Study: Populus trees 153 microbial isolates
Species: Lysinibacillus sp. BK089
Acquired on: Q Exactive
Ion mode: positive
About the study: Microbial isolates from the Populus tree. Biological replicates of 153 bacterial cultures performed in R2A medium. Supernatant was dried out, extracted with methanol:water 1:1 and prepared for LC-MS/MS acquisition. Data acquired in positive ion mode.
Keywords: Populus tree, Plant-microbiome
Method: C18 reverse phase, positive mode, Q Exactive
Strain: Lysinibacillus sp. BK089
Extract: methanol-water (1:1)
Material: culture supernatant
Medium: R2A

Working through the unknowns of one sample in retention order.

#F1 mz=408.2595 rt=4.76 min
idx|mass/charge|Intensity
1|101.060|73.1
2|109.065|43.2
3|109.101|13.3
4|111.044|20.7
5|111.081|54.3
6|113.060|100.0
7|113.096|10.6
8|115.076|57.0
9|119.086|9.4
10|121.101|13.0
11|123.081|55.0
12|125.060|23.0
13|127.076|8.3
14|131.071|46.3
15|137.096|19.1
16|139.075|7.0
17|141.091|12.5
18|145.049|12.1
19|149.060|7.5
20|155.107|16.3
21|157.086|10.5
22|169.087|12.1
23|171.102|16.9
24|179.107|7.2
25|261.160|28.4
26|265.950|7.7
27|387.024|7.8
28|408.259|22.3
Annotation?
Likely formula C19H34O8 ([M+NH4]+, ion C19H38NO8+). Confidence 0.76.
Fragment ions: 408.259 C19H38NO8+ (precursor) | 179.107 C11H15O2+ | 171.102 C9H15O3+ | 169.087 C9H13O3+ | 157.086 C8H13O3+ | 155.107 C9H15O2+ | 149.060 C9H9O2+ | 145.049 C6H9O4+ | 141.091 C8H13O2+ | 139.075 C8H11O2+ | 137.096 C9H13O+ | 131.071 C6H11O3+ | 127.076 C7H11O2+ | 125.060 C7H9O2+ | 123.081 C8H11O+ | 121.101 C9H13+ | 119.086 C9H11+ | 115.076 C6H11O2+ | 113.096 C7H13O+ | 113.060 C6H9O2+ | 111.081 C7H11O+ | 111.044 C6H7O2+ | 109.101 C8H13+ | 109.065 C7H9O+ | 101.060 C5H9O2+

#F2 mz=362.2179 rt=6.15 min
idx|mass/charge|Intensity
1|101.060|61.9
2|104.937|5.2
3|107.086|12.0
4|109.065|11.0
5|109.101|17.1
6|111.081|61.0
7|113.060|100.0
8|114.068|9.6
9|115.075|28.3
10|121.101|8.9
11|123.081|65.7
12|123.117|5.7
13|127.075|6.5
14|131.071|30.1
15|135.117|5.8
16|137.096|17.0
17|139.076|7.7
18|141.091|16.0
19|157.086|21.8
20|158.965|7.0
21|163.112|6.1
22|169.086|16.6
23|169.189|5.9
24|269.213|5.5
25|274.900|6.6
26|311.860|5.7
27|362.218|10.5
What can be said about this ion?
Likely formula C17H28O7 ([M+NH4]+, ion C17H32NO7+). Confidence 0.74.
Fragment ions: 362.218 C17H32NO7+ (precursor) | 169.086 C9H13O3+ | 163.112 C11H15O+ | 157.086 C8H13O3+ | 141.091 C8H13O2+ | 139.076 C8H11O2+ | 137.096 C9H13O+ | 135.117 C10H15+ | 131.071 C6H11O3+ | 127.075 C7H11O2+ | 123.117 C9H15+ | 123.081 C8H11O+ | 121.101 C9H13+ | 115.075 C6H11O2+ | 113.060 C6H9O2+ | 111.081 C7H11O+ | 109.101 C8H13+ | 109.065 C7H9O+ | 107.086 C8H11+ | 101.060 C5H9O2+

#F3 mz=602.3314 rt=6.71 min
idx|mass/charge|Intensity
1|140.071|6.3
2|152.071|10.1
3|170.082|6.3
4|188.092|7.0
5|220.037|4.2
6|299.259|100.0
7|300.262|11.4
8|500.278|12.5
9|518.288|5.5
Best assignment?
Small ions: 170.082 C8H12NO3+, 152.071 C8H10NO2+, 140.071 C7H10NO2+. No formula scored well. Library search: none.

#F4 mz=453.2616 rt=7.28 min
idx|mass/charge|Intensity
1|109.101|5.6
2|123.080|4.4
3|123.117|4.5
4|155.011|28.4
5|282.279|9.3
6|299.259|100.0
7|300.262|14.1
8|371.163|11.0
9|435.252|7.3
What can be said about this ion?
Probably LPG 15:0, C21H43O9P, as [M+H-H2O]+. Confidence 0.70.
Fragment ions: 435.252 C21H40O7P+ loss of H2O | 299.259 C18H35O3+ | 155.011 C3H8O5P+ | 123.117 C9H15+ | 123.080 C8H11O+ | 109.101 C8H13+

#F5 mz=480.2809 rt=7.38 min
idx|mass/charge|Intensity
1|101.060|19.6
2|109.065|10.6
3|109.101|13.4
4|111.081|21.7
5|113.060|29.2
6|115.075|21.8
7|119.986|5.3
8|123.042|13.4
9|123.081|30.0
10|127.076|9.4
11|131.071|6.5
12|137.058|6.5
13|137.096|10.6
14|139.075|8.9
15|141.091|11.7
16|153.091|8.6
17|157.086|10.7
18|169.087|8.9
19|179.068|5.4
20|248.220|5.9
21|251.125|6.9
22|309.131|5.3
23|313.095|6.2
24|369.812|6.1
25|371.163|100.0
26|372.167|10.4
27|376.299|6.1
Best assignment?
Small ions: 169.087 C9H13O3+, 157.086 C8H13O3+, 141.091 C8H13O2+, 137.096 C9H13O+, 131.071 C6H11O3+, 127.076 C7H11O2+, 123.081 C8H11O+, 115.075 C6H11O2+, 113.060 C6H9O2+, 111.081 C7H11O+, 109.101 C8H13+, 109.065 C7H9O+, 101.060 C5H9O2+. No formula scored well. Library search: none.

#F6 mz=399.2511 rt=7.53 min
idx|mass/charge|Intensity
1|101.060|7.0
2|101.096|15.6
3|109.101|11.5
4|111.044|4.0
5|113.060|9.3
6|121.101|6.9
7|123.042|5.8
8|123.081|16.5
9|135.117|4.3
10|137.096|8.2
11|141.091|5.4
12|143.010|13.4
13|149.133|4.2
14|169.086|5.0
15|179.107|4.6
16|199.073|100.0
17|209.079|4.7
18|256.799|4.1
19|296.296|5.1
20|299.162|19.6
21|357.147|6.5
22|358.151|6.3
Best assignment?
[M+H]+ of C18H39O7P, probably Tri(butoxyethyl)phosphate, CCCCOCCOP(=O)(OCCOCCCC)OCCOCCCC. Class: Organic phosphoric acids and derivatives. Confidence 0.89.
Fragment ions: 299.162 C12H28O6P+ from *OP(=O)(OCCOCCCC)OCCOCCCC | 199.073 C6H16O5P+ | 179.107 C11H15O2+ | 169.086 C9H13O3+ | 149.133 C11H17+ | 143.010 C2H8O5P+ | 141.091 C8H13O2+ | 137.096 C9H13O+ | 135.117 C10H15+ | 123.081 C8H11O+ | 121.101 C9H13+ | 113.060 C6H9O2+ | 111.044 C6H7O2+ | 109.101 C8H13+ | 101.096 C6H13O+ from *CCOCCCC | 101.060 C5H9O2+
Candidates for C18H39O7P [M+H]+, with the chance of each: Tri(butoxyethyl)phosphate, CCCCOCCOP(=O)(OCCOCCCC)OCCOCCCC: 0.89 | something else: 0.11

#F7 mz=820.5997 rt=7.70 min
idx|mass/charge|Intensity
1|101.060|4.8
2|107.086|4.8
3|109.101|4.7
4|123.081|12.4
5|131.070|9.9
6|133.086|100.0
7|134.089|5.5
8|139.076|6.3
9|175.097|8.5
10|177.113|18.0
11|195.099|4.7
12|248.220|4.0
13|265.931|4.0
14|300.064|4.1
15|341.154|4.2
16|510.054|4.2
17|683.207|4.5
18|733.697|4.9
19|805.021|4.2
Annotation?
[M+NH4]+ of C40H82O15; a weak lead is CCCCCCCCCCCCOCCOCCOCCOCCOCCOCCOCCOCCOCCOCCOCCOCCOCCOCCO or something close to it. Class: Organooxygen compounds. This scan alone may not settle the call. Confidence 0.52.
Fragment ions: 177.113 C8H17O4+ | 175.097 C8H15O4+ | 139.076 C8H11O2+ | 133.086 C6H13O3+ | 131.070 C6H11O3+ | 123.081 C8H11O+ | 109.101 C8H13+ | 107.086 C8H11+ | 101.060 C5H9O2+
Candidates for C40H82O15 [M+NH4]+, with the chance of each: CCCCCCCCCCCCOCCOCCOCCOCCOCCOCCOCCOCCOCCOCCOCCOCCOCCOCCO: 0.36 | something else: 0.64

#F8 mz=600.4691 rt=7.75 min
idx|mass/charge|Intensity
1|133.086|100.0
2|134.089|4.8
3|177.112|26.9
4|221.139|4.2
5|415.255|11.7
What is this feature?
[M+NH4]+ of C30H62O10; probably Polidocanol, CCCCCCCCCCCCOCCOCCOCCOCCOCCOCCOCCOCCOCCO or a near isomer. Class: Organooxygen compounds. Confidence 0.76.
Fragment ions: 415.255 C18H39O10+ | 221.139 C10H21O5+ | 177.112 C8H17O4+ | 133.086 C6H13O3+
Candidates for C30H62O10 [M+NH4]+, with the chance of each: Polidocanol, CCCCCCCCCCCCOCCOCCOCCOCCOCCOCCOCCOCCOCCO: 0.76 | something else: 0.24
